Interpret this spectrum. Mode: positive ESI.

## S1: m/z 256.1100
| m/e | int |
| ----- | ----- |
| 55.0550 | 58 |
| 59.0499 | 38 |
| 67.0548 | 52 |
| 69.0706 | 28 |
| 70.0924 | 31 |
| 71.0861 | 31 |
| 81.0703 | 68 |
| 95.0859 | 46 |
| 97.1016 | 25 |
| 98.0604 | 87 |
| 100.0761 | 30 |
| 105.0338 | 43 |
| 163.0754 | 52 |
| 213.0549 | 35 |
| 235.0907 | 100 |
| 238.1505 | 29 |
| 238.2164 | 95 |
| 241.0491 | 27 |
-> Likely formula C13H18ClNO2 ([M+H]+, ion C13H19ClNO2+). A better scan would help confirm this. tR 4.6 min.

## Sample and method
Source given for the study: chemicals
MS platform: Q Exactive Plus
Study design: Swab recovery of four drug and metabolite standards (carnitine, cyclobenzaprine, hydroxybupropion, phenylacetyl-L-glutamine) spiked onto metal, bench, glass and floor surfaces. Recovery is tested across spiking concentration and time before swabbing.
Dose: 50 uM
Setting: Glass surface
Time: 10080 min
Material: carnitine
Project: Swabbing Project Massive Documents data
